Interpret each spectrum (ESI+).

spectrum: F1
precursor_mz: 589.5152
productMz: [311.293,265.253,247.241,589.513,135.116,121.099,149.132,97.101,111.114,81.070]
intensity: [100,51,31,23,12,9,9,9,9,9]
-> C36H70NaO4+; most likely C36H70O4 as [M+Na]+. No structure assigned. (p = 0.76). RT 463 s.
Fragment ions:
  81.070 C6H9+
  97.101 C7H13+
  135.116 C10H15+
  149.132 C11H17+
  265.253 C18H33O+
  311.293 C20H39O2+
  589.513 C36H70NaO4+ precursor

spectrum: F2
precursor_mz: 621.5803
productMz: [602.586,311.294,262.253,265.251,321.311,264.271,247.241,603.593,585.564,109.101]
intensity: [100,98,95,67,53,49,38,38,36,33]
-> Tentative composition C40H77O4+. RT 477 s.

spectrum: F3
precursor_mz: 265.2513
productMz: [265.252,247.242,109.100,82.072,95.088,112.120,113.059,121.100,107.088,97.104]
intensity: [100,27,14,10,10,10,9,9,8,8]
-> Ion formula C18H33O+; adduct and structure open. May be an in-source fragment. RT 485 s.

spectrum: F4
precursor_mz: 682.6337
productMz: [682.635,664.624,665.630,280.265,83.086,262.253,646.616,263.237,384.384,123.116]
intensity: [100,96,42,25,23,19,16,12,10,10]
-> A weak lead: Cer 42:1;O4, C42H83NO5, [M+H]+. (p = 0.50). RT 495 s.
Fragment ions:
  83.086 C6H11+
  123.116 C9H15+
  262.253 C18H32N+
  263.237 C18H31O+
  384.384 C24H50NO2+
  646.616 C42H80NO3+ (loss of 2 H2O)
  664.624 C42H82NO4+ (loss of H2O)
  682.635 C42H84NO5+ precursor

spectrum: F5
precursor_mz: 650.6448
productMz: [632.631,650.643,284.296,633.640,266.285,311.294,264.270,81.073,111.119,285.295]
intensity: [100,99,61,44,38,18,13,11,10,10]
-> C42H84NO3+; most likely C42H83NO3 as [M+H]+. No structure assigned. Likely class: Sphingolipids. (p = 0.94). RT 495 s.
Fragment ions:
  264.270 C18H34N+
  266.285 C18H36N+
  284.296 C18H38NO+
  311.294 C20H39O2+
  632.631 C42H82NO2+ (loss of H2O)
  650.643 C42H84NO3+ precursor

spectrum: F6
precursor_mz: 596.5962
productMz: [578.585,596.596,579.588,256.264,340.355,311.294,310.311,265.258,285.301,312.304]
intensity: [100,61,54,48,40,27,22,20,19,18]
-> C38H78NO3+; most likely C38H77NO3 as [M+H]+. No structure assigned. Likely class: Sphingolipids. (p = 0.75). RT 529 s.
Fragment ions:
  256.264 C16H34NO+
  310.311 C20H40NO+
  311.294 C20H39O2+
  340.355 C22H46NO+
  578.585 C38H76NO2+ (loss of H2O)
  596.596 C38H78NO3+ precursor

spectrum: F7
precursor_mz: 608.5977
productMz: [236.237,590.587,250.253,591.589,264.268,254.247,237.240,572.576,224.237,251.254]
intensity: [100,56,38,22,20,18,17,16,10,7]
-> A weak lead: Cer 39:1;O2, C39H77NO3, [M+H]+. (p = 0.65). RT 535 s.
Fragment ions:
  224.237 C15H30N+
  236.237 C16H30N+
  250.253 C17H32N+
  254.247 C16H32NO+
  264.268 C18H34N+
  572.576 C39H74NO+ (loss of 2 H2O)
  590.587 C39H76NO2+ (loss of H2O)

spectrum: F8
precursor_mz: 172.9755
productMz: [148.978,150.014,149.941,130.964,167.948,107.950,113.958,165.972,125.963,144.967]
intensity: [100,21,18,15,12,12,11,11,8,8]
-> Likely inorganic or metal-containing ion. A better scan would help confirm this. (p = 0.78). RT 648 s.

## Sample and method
Mass spectrometer: maXis
Run details: run type: blank; method: RP C18 LC-MS/MS positive, maXis qTOF
Dataset: AMG 500 antibiotics 09222016
